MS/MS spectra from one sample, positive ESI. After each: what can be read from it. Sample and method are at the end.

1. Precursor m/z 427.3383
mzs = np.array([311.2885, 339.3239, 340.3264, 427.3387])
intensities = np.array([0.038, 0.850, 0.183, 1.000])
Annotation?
Tentatively 2-[2-[2-(2-pentadecoxyethoxy)ethoxy]ethoxy]ethanol, CCCCCCCCCCCCCCCOCCOCCOCCOCCO or a related isomer (C23H48O5, [M+Na]+). Another ion of the same compound would help confirm this. Retention time: 597 s.
Peaks:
339.3239 = C22H43O2+ loss of CH5NaO3
427.3387 = C23H48NaO5+ precursor

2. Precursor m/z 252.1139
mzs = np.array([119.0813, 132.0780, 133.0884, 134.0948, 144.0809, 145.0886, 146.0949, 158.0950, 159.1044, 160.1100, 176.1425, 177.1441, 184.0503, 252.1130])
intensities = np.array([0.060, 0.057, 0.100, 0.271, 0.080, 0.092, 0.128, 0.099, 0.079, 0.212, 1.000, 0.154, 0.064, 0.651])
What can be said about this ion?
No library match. Ranked ion formulas (unconfirmed): C14H19ClNO+ (score 0.22, explains 70%). Retention time: 853 s.

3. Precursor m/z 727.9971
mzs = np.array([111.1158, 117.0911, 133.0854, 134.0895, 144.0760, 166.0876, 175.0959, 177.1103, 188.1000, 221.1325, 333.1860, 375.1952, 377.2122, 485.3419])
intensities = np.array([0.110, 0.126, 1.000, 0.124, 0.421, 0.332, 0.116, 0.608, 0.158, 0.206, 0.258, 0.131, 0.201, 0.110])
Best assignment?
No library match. Formula: undetermined. By mass alone: 111.1158 C8H15+. Retention time: 643 s.

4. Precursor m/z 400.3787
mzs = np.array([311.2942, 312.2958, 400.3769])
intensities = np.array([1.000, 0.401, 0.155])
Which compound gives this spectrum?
Tentatively 2-hydroxyethyl-dimethyl-(2-octadecanoyloxyethyl)azanium, CCCCCCCCCCCCCCCCCC(=O)OCC[N+](C)(C)CCO or a related isomer (C24H50NO3, [M]+). Retention time: 542 s.
Chance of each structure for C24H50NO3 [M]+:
59% 2-hydroxyethyl-dimethyl-(2-octadecanoyloxyethyl)azanium, CCCCCCCCCCCCCCCCCC(=O)OCC[N+](C)(C)CCO
41% not listed
Peaks:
311.2942 = C20H39O2+ loss of C4H11NO
400.3769 = C24H50NO3+ precursor

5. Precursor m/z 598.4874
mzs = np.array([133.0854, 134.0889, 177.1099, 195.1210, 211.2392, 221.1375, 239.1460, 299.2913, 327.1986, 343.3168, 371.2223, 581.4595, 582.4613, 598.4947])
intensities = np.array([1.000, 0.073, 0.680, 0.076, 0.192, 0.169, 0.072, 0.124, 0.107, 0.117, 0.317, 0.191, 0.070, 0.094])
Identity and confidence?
Tentatively CCCCCCCCCCCCCCCOCCOCCOCCOCCOCCOCCOCCOCCO or a related isomer (C31H64O9, [M+NH4]+). Retention time: 604 s.
Chance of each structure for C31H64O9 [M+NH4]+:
41% CCCCCCCCCCCCCCCOCCOCCOCCOCCOCCOCCOCCOCCO
59% not listed
Peaks:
195.1210 = C8H19O5+
239.1460 = C10H23O6+
299.2913 = C19H39O2+
581.4595 = C31H65O9+ loss of NH3
598.4947 = C31H68NO9+ precursor

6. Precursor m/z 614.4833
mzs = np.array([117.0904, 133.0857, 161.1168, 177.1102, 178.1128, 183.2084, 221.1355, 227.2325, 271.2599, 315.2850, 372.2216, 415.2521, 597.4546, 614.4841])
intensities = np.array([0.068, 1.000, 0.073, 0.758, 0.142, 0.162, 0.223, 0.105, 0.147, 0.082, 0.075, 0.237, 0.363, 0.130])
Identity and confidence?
Tentatively CCCCCCCCCCCCCOCCOCCOCCOCCOCCOCCOCCOCCOCCO or a related isomer (C31H64O10, [M+NH4]+). Retention time: 548 s.
Chance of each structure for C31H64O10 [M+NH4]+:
37% CCCCCCCCCCCCCOCCOCCOCCOCCOCCOCCOCCOCCOCCO
6% CC(C)CCCCCCCCCCOCCOCCOCCOCCOCCOCCOCCOCCOCCO
4% CCCCCCCCCCC(C)COCCOCCOCCOCCOCCOCCOCCOCCOCCO
53% not listed
Peaks:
117.0904 = C6H13O2+
133.0857 = C6H13O3+
161.1168 = C8H17O3+
183.2084 = C13H27+
271.2599 = C17H35O2+
372.2216 = C15H34NO9+
415.2521 = C18H39O10+
597.4546 = C31H65O10+ loss of NH3
614.4841 = C31H68NO10+ precursor

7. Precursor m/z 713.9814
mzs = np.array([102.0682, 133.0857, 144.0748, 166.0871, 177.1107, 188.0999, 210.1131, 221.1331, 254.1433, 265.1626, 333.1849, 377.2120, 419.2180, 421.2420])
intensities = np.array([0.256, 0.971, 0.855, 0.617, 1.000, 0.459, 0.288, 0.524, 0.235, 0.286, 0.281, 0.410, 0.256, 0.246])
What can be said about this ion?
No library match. Formula: undetermined. By mass alone: 144.0748 C5H10N3O2+. Retention time: 593 s.

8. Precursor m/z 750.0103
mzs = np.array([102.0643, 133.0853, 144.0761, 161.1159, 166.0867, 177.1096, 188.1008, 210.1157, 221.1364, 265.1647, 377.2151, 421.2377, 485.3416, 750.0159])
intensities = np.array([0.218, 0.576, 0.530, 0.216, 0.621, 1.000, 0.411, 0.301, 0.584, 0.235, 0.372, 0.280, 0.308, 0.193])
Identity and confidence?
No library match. Formula: undetermined. By mass alone: 102.0643 C3H8N3O+. Retention time: 641 s.

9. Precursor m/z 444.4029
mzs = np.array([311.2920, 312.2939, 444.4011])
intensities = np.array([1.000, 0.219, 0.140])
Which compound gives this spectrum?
Ion formula probably C26H54NO4+. Retention time: 563 s.
Chance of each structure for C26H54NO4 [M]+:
11% CCCCCCCCCCCCCCCCCC(=O)OCC[N+](C)(C)CCOCCO (in silico)
89% not listed
Peaks:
311.2920 = C20H39O2+
444.4011 = C26H54NO4+ precursor

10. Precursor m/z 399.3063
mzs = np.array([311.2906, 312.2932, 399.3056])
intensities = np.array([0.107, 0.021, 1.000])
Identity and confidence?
Tentatively 2-[2-[2-(2-tridecan-7-yloxyethoxy)ethoxy]ethoxy]ethanol, CCCCCCC(CCCCCC)OCCOCCOCCOCCO or a related isomer (C21H44O5, [M+Na]+). Another ion of the same compound would help confirm this. Retention time: 558 s.
Peaks:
311.2906 = C20H39O2+ loss of CH5NaO3
399.3056 = C21H44NaO5+ precursor

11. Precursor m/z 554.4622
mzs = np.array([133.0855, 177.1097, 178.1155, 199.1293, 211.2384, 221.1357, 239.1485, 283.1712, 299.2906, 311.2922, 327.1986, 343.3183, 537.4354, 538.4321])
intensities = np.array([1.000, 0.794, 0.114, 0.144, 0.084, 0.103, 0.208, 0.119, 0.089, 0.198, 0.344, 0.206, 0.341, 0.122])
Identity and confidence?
Tentatively CCCCCCCCCCCCCCCOCCOCCOCCOCCOCCOCCOCCO or a related isomer (C29H60O8, [M+NH4]+). Retention time: 606 s.
Chance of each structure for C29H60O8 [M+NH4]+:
53% CCCCCCCCCCCCCCCOCCOCCOCCOCCOCCOCCOCCO
47% not listed
Peaks:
239.1485 = C10H23O6+
327.1986 = C14H31O8+
537.4354 = C29H61O8+ loss of NH3
538.4321 = C28H60NO8+ loss of CH4

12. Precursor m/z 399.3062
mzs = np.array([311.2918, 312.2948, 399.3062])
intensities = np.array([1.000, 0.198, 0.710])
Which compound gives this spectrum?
Tentatively 2-[2-[2-(2-tridecan-7-yloxyethoxy)ethoxy]ethoxy]ethanol, CCCCCCC(CCCCCC)OCCOCCOCCOCCO or a related isomer (C21H44O5, [M+Na]+). Another ion of the same compound would help confirm this. Retention time: 553 s.
Peaks:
311.2918 = C20H39O2+ loss of CH5NaO3
399.3062 = C21H44NaO5+ precursor

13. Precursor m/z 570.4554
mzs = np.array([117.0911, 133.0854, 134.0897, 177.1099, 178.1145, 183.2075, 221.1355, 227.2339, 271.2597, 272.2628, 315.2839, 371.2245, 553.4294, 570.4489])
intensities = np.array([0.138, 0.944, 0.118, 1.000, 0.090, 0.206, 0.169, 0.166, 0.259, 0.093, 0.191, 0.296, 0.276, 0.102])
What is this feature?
The ion is C29H64NO9+. A better scan would help confirm this. Retention time: 549 s.

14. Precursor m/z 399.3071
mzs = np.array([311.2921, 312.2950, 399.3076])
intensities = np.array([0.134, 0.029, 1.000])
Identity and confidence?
Tentatively 2-[2-[2-(2-tridecan-7-yloxyethoxy)ethoxy]ethoxy]ethanol, CCCCCCC(CCCCCC)OCCOCCOCCOCCO or a related isomer (C21H44O5, [M+Na]+). Class: Organooxygen compounds. Another ion of the same compound would help confirm this. Retention time: 555 s.
Peaks:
311.2921 = C20H39O2+ loss of CH5NaO3
399.3076 = C21H44NaO5+ precursor

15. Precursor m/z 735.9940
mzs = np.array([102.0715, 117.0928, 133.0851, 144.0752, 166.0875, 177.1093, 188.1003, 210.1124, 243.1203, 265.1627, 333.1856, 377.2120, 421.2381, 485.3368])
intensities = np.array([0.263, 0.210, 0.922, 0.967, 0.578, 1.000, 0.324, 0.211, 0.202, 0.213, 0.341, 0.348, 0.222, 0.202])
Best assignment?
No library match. Formula: undetermined. By mass alone: 117.0928 C6H13O2+. Retention time: 591 s.

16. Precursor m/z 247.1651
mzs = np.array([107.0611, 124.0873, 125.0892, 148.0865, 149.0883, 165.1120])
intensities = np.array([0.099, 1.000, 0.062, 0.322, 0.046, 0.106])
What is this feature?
Ion formula probably C12H19N6+. Retention time: 856 s.
Peaks:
107.0611 = C6H7N2+
124.0873 = C6H10N3+
148.0865 = C8H10N3+ loss of C4H9N3
165.1120 = C8H13N4+ loss of C4H6N2

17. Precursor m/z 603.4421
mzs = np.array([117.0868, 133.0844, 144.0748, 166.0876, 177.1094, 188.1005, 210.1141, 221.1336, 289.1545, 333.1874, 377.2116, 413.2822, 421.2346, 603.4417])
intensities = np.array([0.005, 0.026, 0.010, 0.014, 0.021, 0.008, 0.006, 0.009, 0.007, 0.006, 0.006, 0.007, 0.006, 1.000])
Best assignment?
Ion formula probably C31H64NaO9+. A better scan would help confirm this. Retention time: 603 s.

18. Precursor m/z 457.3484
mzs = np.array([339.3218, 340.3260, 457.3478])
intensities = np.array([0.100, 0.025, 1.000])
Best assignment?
Likely formula C24H50O6 ([M+Na]+, ion C24H50NaO6+). Another ion of the same compound would help confirm this. Retention time: 582 s.
Peaks:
339.3218 = C22H43O2+
457.3478 = C24H50NaO6+ precursor

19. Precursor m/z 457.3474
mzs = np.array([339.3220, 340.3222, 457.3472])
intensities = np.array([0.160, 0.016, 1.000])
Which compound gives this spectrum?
Likely formula C24H50O6 ([M+Na]+, ion C24H50NaO6+). Another ion of the same compound would help confirm this. Retention time: 581 s.
Peaks:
339.3220 = C22H43O2+
457.3472 = C24H50NaO6+ precursor

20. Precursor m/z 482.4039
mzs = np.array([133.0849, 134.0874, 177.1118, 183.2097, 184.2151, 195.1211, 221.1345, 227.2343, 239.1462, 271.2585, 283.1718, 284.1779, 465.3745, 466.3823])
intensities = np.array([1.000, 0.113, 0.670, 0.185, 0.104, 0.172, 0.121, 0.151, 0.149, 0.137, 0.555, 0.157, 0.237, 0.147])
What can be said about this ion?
Likely formula C25H52O7 ([M+NH4]+, ion C25H56NO7+). Retention time: 553 s.
Chance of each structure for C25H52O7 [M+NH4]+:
24% CCCCCCCCCCCCCOCCOCCOCCOCCOCCOCCO
8% CCCCCCCCCCCC(C)OCCOCCOCCOCCOCCOCCO (in silico)
68% not listed
Peaks:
183.2097 = C13H27+
195.1211 = C8H19O5+
227.2343 = C15H31O+
239.1462 = C10H23O6+
283.1718 = C12H27O7+
465.3745 = C25H53O7+ loss of NH3

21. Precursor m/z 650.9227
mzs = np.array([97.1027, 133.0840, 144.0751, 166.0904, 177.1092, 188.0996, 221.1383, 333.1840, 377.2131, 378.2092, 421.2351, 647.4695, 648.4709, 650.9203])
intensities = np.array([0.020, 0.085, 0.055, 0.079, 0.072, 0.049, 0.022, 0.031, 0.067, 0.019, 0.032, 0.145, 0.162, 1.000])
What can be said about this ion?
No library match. Formula: undetermined. By mass alone: 144.0751 C5H10N3O2+, 97.1027 C7H13+. Retention time: 598 s.

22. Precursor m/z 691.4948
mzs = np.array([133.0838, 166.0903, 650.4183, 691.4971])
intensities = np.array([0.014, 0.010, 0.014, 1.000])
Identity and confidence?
Ion formula probably C35H72NaO11+. Another ion of the same compound would help confirm this. Retention time: 598 s.

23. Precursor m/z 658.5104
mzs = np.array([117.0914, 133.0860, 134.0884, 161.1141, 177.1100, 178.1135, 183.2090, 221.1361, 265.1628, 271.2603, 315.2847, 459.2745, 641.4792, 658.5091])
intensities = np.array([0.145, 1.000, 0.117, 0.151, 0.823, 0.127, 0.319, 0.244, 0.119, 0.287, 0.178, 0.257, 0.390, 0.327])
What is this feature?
Tentatively C13-Alcohol-10-ethoxylate, CCCCCCCCCCCCCOCCOCCOCCOCCOCCOCCOCCOCCOCCOCCO or a related isomer (C33H68O11, [M+NH4]+). Retention time: 545 s.
Chance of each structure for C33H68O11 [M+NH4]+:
41% C13-Alcohol-10-ethoxylate, CCCCCCCCCCCCCOCCOCCOCCOCCOCCOCCOCCOCCOCCOCCO
4% CC(C)CCCCCCCCCCOCCOCCOCCOCCOCCOCCOCCOCCOCCOCCO
55% not listed
Peaks:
117.0914 = C6H13O2+
133.0860 = C6H13O3+
183.2090 = C13H27+
221.1361 = C10H21O5+
265.1628 = C12H25O6+
271.2603 = C17H35O2+
459.2745 = C20H43O11+
641.4792 = C33H69O11+ loss of NH3
658.5091 = C33H72NO11+ precursor

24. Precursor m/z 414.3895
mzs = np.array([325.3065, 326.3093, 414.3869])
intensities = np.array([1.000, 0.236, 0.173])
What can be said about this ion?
Likely formula C25H52NO3 ([M]+, ion C25H52NO3+). A better scan would help confirm this. Retention time: 573 s.
Peaks:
325.3065 = C21H41O2+ loss of C4H11NO

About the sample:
Source given for the study: Homo sapiens
Instrument: maXis
Health: asthma
Material: child mattress dust
Study: Mattress Dust
Accession: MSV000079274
